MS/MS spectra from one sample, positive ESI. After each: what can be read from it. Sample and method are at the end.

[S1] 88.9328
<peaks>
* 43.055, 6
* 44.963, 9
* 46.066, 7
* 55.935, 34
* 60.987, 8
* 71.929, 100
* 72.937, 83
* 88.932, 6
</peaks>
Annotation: Reads as inorganic or metal-containing ion.

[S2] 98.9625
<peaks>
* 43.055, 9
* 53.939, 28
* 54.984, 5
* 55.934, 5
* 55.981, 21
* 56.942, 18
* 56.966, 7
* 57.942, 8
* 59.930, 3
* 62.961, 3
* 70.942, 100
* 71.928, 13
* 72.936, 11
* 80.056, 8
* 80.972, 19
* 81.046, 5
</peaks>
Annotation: Reads as inorganic or metal-containing ion.

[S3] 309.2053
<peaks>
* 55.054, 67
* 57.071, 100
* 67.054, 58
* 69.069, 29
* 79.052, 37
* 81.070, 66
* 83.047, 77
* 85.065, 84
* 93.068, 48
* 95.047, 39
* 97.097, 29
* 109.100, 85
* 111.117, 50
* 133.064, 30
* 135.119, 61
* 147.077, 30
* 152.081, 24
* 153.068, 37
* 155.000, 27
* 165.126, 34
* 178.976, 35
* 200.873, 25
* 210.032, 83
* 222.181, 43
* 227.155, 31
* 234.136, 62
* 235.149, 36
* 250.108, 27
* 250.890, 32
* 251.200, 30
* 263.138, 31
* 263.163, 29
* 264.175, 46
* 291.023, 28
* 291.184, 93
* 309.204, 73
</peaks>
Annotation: Ion formula probably C18H29O4+. The call may need more than this one scan. Much of the strong signal is not assigned to this ion.

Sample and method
Sample origin: Homo sapiens
Acquired on: 6545 Q-TOF LC/MS
Sample metadata: dose: 25 uL injection
Study: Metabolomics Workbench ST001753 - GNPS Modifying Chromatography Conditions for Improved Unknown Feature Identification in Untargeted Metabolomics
Keywords: GNPS
